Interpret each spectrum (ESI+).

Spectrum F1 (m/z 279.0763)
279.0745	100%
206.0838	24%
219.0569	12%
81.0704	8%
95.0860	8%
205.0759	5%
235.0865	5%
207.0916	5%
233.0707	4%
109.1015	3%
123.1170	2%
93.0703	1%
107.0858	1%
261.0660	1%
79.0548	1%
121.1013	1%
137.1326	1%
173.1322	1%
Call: Losses from the precursor: CO2 to 235.0865, CH2O2 to 233.0707, C2H2O3 to 205.0759. Low-mass fragments fit 95.0860 C7H11+, 93.0703 C7H9+, 81.0704 C6H9+. Eluted at 12.3 min.

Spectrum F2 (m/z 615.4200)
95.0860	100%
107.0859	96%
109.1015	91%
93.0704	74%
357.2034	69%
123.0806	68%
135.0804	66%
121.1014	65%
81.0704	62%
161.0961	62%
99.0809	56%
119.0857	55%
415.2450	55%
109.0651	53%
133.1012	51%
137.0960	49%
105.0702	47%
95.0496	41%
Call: Low-mass fragments fit 137.0960 C9H13O+, 135.0804 C9H11O+, 133.1012 C10H13+, 123.0806 C8H11O+, 121.1014 C9H13+, 119.0857 C9H11+, 109.1015 C8H13+, 109.0651 C7H9O+, 107.0859 C8H11+, 105.0702 C8H9+, 99.0809 C6H11O+, 95.0860 C7H11+, 95.0496 C6H7O+, 93.0704 C7H9+, 81.0704 C6H9+. Eluted at 12.3 min.

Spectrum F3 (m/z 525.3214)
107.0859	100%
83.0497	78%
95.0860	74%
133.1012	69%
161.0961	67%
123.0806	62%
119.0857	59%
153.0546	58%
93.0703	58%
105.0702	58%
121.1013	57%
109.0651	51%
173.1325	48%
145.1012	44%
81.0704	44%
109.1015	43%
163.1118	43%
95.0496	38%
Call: Ion formula probably C32H45O6+. (p = 0.61). Eluted at 12.4 min.
Peak assignments: 81.0704 C6H9+; 83.0497 C5H7O+; 93.0703 C7H9+; 95.0496 C6H7O+; 95.0860 C7H11+; 105.0702 C8H9+; 107.0859 C8H11+; 109.0651 C7H9O+; 109.1015 C8H13+; 119.0857 C9H11+; 121.1013 C9H13+; 123.0806 C8H11O+; 133.1012 C10H13+; 145.1012 C11H13+; 153.0546 C8H9O3+; 161.0961 C11H13O+; 163.1118 C11H15O+; 173.1325 C13H17+

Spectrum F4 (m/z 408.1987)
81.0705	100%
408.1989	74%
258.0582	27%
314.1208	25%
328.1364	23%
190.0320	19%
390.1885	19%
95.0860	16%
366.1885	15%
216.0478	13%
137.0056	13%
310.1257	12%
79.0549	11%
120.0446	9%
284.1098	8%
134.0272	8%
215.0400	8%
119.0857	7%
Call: Losses from the precursor: H2O to 390.1885, C2H2O to 366.1885. Low-mass fragments fit 119.0857 C9H11+, 95.0860 C7H11+. Eluted at 12.1 min.

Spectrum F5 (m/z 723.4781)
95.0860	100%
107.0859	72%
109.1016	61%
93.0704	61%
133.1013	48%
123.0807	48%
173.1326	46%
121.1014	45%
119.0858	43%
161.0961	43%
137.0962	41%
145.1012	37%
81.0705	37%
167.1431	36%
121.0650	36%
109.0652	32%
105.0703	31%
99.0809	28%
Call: Low-mass fragments fit 173.1326 C13H17+, 167.1431 C11H19O+, 161.0961 C11H13O+, 145.1012 C11H13+, 137.0962 C9H13O+, 133.1013 C10H13+, 123.0807 C8H11O+, 121.1014 C9H13+, 121.0650 C8H9O+, 119.0858 C9H11+, 109.1016 C8H13+, 109.0652 C7H9O+, 107.0859 C8H11+, 105.0703 C8H9+, 99.0809 C6H11O+, 95.0860 C7H11+, 93.0704 C7H9+. Tentative formulas, best first: C51H63O3+ 0.19; C39H67N2O10+ 0.10. Eluted at 12.2 min.

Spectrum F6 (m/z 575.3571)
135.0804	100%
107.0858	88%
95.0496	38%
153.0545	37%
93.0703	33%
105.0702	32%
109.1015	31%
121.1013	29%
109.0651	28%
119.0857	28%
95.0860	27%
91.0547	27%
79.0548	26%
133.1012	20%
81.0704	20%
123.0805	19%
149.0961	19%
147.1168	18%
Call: Ion formula probably C33H51O8+. (p = 0.51). Eluted at 12.3 min.
Peak assignments: 79.0548 C6H7+; 81.0704 C6H9+; 91.0547 C7H7+; 93.0703 C7H9+; 95.0496 C6H7O+; 95.0860 C7H11+; 105.0702 C8H9+; 107.0858 C8H11+; 109.0651 C7H9O+; 109.1015 C8H13+; 119.0857 C9H11+; 121.1013 C9H13+; 123.0805 C8H11O+; 133.1012 C10H13+; 135.0804 C9H11O+; 147.1168 C11H15+; 149.0961 C10H13O+; 153.0545 C8H9O3+

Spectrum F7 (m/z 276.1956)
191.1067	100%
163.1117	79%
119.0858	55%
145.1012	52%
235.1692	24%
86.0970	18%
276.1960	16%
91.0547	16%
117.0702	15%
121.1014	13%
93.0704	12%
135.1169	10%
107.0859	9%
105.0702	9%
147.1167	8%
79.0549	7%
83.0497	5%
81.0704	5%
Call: Likely formula C17H25NO2 ([M+H]+, ion C17H26NO2+). (p = 0.87). Eluted at 12.2 min.
Peak assignments: 79.0549 C6H7+; 81.0704 C6H9+; 83.0497 C5H7O+; 86.0970 C5H12N+; 91.0547 C7H7+; 93.0704 C7H9+; 105.0702 C8H9+; 107.0859 C8H11+; 117.0702 C9H9+; 119.0858 C9H11+; 121.1014 C9H13+; 135.1169 C10H15+; 145.1012 C11H13+; 147.1167 C11H15+; 163.1117 C11H15O+; 191.1067 C12H15O2+ (C5H11N lost); 235.1692 C15H23O2+ (C2H3N lost); 276.1960 precursor

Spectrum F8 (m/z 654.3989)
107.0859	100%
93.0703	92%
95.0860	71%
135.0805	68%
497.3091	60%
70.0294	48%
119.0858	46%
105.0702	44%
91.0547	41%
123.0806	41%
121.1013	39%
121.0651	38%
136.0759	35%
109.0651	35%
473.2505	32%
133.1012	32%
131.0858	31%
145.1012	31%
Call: Low-mass fragments fit 145.1012 C11H13+, 136.0759 C8H10NO+, 135.0805 C9H11O+, 133.1012 C10H13+, 131.0858 C10H11+, 123.0806 C8H11O+, 121.1013 C9H13+, 121.0651 C8H9O+, 119.0858 C9H11+, 109.0651 C7H9O+, 107.0859 C8H11+, 105.0702 C8H9+, 95.0860 C7H11+, 93.0703 C7H9+, 91.0547 C7H7+. Often a marker: 136.0759 (tyrosine immonium), 91.0547 (benzyl or tropylium); isomers are possible. Eluted at 12.1 min.

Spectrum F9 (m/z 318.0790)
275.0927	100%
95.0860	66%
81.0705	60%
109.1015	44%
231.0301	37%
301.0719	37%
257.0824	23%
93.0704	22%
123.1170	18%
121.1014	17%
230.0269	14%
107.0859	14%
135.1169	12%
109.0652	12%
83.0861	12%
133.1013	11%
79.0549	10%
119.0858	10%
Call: Low-mass fragments fit 133.1013 C10H13+, 121.1014 C9H13+, 119.0858 C9H11+, 109.1015 C8H13+, 109.0652 C7H9O+, 107.0859 C8H11+, 95.0860 C7H11+, 93.0704 C7H9+. Eluted at 12.8 min.

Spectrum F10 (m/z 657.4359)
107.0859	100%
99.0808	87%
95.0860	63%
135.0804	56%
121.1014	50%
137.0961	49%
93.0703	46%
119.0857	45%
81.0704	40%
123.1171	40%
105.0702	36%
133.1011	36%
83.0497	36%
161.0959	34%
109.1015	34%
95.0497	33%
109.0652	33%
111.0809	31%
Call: Ion formula probably C39H61O8+. This scan alone may not settle the call. (p = 0.78). Eluted at 12.7 min.
Peak assignments: 81.0704 C6H9+; 83.0497 C5H7O+; 93.0703 C7H9+; 95.0497 C6H7O+; 95.0860 C7H11+; 99.0808 C6H11O+; 105.0702 C8H9+; 107.0859 C8H11+; 109.0652 C7H9O+; 109.1015 C8H13+; 111.0809 C7H11O+; 119.0857 C9H11+; 121.1014 C9H13+; 123.1171 C9H15+; 133.1011 C10H13+; 135.0804 C9H11O+; 137.0961 C9H13O+; 161.0959 C11H13O+

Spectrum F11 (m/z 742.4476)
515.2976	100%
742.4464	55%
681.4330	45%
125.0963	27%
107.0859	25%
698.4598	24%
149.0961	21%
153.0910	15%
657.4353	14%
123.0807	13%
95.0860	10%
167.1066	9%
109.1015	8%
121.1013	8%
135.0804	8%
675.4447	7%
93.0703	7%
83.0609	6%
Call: Losses from the precursor: CO2 to 698.4598. Low-mass fragments fit 149.0961 C10H13O+, 135.0804 C9H11O+, 125.0963 C8H13O+, 123.0807 C8H11O+, 121.1013 C9H13+, 109.1015 C8H13+, 107.0859 C8H11+, 95.0860 C7H11+, 93.0703 C7H9+, 83.0609 C4H7N2+. Tentative formulas, best first: C37H64N3O12+ 0.27. Eluted at 12.6 min.

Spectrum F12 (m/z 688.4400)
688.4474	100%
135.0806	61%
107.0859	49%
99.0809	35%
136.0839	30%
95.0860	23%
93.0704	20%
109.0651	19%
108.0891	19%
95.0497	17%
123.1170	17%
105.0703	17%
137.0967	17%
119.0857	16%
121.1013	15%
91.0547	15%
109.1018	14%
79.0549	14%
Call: Low-mass fragments fit 137.0967 C9H13O+, 135.0806 C9H11O+, 123.1170 C9H15+, 121.1013 C9H13+, 119.0857 C9H11+, 109.0651 C7H9O+, 107.0859 C8H11+, 105.0703 C8H9+, 99.0809 C6H11O+, 95.0860 C7H11+, 95.0497 C6H7O+, 93.0704 C7H9+, 91.0547 C7H7+. Often a marker: 91.0547 (benzyl or tropylium); isomers are possible. Tentative formulas, best first: C32H67NO12P+ 0.13. Eluted at 12.4 min.

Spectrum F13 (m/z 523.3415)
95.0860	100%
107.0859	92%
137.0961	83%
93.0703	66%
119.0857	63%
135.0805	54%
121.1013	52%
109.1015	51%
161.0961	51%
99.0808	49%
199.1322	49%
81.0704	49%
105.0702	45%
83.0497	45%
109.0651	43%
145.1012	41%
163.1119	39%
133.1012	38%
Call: Ion formula probably C33H47O5+. (p = 0.78). Eluted at 12.5 min.
Peak assignments: 81.0704 C6H9+; 83.0497 C5H7O+; 93.0703 C7H9+; 95.0860 C7H11+; 99.0808 C6H11O+; 105.0702 C8H9+; 107.0859 C8H11+; 109.0651 C7H9O+; 109.1015 C8H13+; 119.0857 C9H11+; 121.1013 C9H13+; 133.1012 C10H13+; 135.0805 C9H11O+; 137.0961 C9H13O+; 145.1012 C11H13+; 161.0961 C11H13O+; 163.1119 C11H15O+; 199.1322 C11H19O3+

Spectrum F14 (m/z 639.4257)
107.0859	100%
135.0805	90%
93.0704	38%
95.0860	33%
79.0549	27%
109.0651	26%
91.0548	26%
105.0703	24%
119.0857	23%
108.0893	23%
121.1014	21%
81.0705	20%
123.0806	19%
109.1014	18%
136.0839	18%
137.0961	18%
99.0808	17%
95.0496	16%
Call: Ion formula probably C39H59O7+. (p = 0.51). Eluted at 12.7 min.
Possible structures for C39H60O8 [M+H-H2O]+ (probability): C=CC=CCCC1OC2CCC3(C)OC4C(O)CC5(C)OC(CCC=C(C)C(C)=CC=O)C(C)CC5OC4CC3OC2CCC1(C)O 0.15; something else 0.85
Peak assignments: 79.0549 C6H7+; 81.0705 C6H9+; 91.0548 C7H7+; 93.0704 C7H9+; 95.0496 C6H7O+; 95.0860 C7H11+; 99.0808 C6H11O+; 105.0703 C8H9+; 107.0859 C8H11+; 109.0651 C7H9O+; 109.1014 C8H13+; 119.0857 C9H11+; 121.1014 C9H13+; 123.0806 C8H11O+; 135.0805 C9H11O+; 137.0961 C9H13O+

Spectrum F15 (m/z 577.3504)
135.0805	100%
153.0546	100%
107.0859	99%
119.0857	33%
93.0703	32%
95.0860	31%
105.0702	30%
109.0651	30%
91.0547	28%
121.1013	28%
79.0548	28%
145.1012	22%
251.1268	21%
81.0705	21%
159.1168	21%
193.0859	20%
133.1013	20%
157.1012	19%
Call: Ion formula probably C34H50NaO6+. Another ion of the same compound would help confirm this. (p = 0.77). Eluted at 12.4 min.
Peak assignments: 79.0548 C6H7+; 81.0705 C6H9+; 91.0547 C7H7+; 93.0703 C7H9+; 95.0860 C7H11+; 105.0702 C8H9+; 107.0859 C8H11+; 109.0651 C7H9O+; 119.0857 C9H11+; 121.1013 C9H13+; 133.1013 C10H13+; 135.0805 C9H11O+; 145.1012 C11H13+; 153.0546 C8H9O3+; 157.1012 C12H13+; 159.1168 C12H15+; 193.0859 C11H13O3+

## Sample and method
Source: Streptomyces scabies
Mass spectrometer: Q Exactive
Genotype: wild type
Extract: methanol
Medium: MYM
Dataset: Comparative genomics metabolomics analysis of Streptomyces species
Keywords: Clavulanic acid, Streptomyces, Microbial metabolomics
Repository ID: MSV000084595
